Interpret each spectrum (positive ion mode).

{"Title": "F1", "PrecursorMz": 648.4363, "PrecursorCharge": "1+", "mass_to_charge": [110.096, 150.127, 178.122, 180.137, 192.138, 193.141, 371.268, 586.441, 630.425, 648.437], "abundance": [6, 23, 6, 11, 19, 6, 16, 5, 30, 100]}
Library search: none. Formula candidates: C39H58N3O5+ 0.69. The first would be C39H57N3O5 as [M+H]+. Under C39H58N3O5+: peaks explained: 630.425 C39H56N3O4+, 371.268 C23H35N2O2+, 192.138 C12H18NO+, 180.137 C11H18NO+, 178.122 C11H16NO+, 150.127 C10H16N+, 110.096 C7H12N+. Losses from the precursor: H2O to 630.425. RT 8.3 min.

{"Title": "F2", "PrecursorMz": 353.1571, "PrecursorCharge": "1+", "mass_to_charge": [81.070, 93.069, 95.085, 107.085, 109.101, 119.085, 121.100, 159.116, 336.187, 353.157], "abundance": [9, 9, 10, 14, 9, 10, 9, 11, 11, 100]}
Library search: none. Formula: undetermined. Fragments with one fitting formula: 159.116 C12H15+, 109.101 C8H13+, 107.085 C8H11+, 95.085 C7H11+, 93.069 C7H9+, 81.070 C6H9+. RT 8.6 min.

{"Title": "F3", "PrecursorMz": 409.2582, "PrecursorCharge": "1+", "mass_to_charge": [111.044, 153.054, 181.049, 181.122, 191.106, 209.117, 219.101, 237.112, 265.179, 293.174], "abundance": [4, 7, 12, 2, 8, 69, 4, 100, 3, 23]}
C23H37O6+; most likely C23H36O6 as [M+H]+. No structure assigned. RT 10.5 min.
Peaks:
  293.174: C17H25O4+
  237.112: C13H17O4+
  219.101: C13H15O3+
  209.117: C12H17O3+
  191.106: C12H15O2+
  181.049: C9H9O4+
  153.054: C8H9O3+

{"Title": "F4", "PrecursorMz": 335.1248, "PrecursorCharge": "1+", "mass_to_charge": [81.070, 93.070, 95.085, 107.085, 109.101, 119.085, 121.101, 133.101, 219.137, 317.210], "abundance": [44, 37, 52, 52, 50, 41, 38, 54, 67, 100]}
Composition C19H20NaO4+; not identified further. Class: Benzene and substituted derivatives. This ion alone may not settle the call. RT 10.5 min.
Peaks:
  133.101: C10H13+
  121.101: C9H13+
  119.085: C9H11+
  109.101: C8H13+
  107.085: C8H11+
  95.085: C7H11+
  93.070: C7H9+
  81.070: C6H9+

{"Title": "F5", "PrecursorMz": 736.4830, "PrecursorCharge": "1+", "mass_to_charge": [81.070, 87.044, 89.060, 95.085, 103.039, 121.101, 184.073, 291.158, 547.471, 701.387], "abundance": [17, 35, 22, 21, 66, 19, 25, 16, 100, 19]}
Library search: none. Formula candidates: C37H70NO13+ 0.60. The first would be C37H66O13 as [M+NH4]+. Under C37H70NO13+: fragments: 547.471 C35H63O4+, 291.158 C17H23O4+, 121.101 C9H13+, 103.039 C4H7O3+, 95.085 C7H11+, 89.060 C4H9O2+, 87.044 C4H7O2+, 81.070 C6H9+. RT 10.6 min.

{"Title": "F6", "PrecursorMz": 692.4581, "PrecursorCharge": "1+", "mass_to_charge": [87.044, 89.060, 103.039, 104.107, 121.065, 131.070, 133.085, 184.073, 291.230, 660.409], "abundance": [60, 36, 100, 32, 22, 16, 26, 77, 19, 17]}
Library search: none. Formula: undetermined. Fragments with one fitting formula: 133.085 C6H13O3+, 131.070 C6H11O3+, 121.065 C8H9O+, 104.107 C5H14NO+, 103.039 C4H7O3+, 89.060 C4H9O2+, 87.044 C4H7O2+. Possible markers: 133.085 (polyethylene glycol unit), 104.107 (choline), 89.060 (polyethylene glycol unit). RT 10.6 min.

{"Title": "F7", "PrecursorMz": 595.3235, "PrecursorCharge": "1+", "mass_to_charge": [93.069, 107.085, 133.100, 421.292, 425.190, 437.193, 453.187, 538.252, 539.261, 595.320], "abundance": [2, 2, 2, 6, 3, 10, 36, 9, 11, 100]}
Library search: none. Formula: undetermined. Losses from the precursor: C4H8 to 539.261. Fragments with one fitting formula: 133.100 C10H13+, 107.085 C8H11+, 93.069 C7H9+. RT 10.8 min.

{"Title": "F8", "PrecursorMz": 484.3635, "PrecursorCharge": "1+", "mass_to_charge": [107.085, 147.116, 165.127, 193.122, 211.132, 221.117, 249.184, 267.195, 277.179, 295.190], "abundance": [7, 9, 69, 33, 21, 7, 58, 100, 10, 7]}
C27H50NO6+; most likely C27H46O6 as [M+NH4]+. No structure assigned. RT 11.0 min.
Peaks:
  295.190: C17H27O4+
  267.195: C16H27O3+
  249.184: C16H25O2+
  221.117: C13H17O3+
  211.132: C12H19O3+
  193.122: C12H17O2+
  165.127: C11H17O+
  147.116: C11H15+
  107.085: C8H11+

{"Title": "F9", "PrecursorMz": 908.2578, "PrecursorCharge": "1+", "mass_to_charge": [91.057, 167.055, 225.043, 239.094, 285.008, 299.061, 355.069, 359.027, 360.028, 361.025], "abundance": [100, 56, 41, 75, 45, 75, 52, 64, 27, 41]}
Reads as siloxane background ion. RT 11.6 min.

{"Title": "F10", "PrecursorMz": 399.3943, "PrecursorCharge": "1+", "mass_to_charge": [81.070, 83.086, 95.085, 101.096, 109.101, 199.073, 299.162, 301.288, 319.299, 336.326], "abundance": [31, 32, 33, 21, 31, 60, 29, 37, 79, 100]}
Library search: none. Formula: undetermined. Fragments with one fitting formula: 109.101 C8H13+, 101.096 C6H13O+, 95.085 C7H11+, 83.086 C6H11+, 81.070 C6H9+. RT 11.7 min.

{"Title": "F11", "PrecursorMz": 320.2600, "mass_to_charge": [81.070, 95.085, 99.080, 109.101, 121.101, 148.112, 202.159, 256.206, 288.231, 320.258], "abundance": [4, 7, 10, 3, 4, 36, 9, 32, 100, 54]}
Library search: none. Formula: undetermined. Fragments with one fitting formula: 148.112 C10H14N+, 99.080 C6H11O+, 95.085 C7H11+. RT 11.7 min.

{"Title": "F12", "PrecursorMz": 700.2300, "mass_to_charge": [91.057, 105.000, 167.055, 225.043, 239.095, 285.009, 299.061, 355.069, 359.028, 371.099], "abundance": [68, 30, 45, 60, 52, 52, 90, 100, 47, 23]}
Reads as siloxane background ion. RT 11.9 min.

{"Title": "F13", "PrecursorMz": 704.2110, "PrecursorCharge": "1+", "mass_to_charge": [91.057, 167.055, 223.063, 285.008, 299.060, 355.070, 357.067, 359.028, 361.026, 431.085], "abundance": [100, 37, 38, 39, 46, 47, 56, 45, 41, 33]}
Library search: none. Formula: undetermined. RT 12.0 min.

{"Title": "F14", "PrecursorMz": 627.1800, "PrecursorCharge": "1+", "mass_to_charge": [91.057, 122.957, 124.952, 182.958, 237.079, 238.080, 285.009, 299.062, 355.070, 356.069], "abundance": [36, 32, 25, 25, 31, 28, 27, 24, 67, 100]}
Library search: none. Formula: undetermined. RT 12.2 min.

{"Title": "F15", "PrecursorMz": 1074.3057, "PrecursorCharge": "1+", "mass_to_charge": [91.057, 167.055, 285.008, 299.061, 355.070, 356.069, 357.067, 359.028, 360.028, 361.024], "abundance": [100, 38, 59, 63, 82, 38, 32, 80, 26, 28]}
Reads as siloxane background ion. RT 12.4 min.

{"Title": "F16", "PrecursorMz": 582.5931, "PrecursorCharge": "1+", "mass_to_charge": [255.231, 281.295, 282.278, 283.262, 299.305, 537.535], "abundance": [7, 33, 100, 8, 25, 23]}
[M+NH4]+ of C36H72N2O2; a weak lead is N-[2-(hexadecanoylamino)ethyl]octadecanamide, CCCCCCCCCCCCCCCCCC(=O)NCCNC(=O)CCCCCCCCCCCCCCC or something close to it. RT 13.0 min.
Peaks:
  537.535: C34H69N2O2+
  299.305: C18H39N2O+
  283.262: C18H35O2+
  282.278: C18H36NO+
  281.295: C18H37N2+
  255.231: C16H31O2+
Candidates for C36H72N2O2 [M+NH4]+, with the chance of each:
  0.64 N-[2-(hexadecanoylamino)ethyl]octadecanamide, CCCCCCCCCCCCCCCCCC(=O)NCCNC(=O)CCCCCCCCCCCCCCC
  0.36 not listed
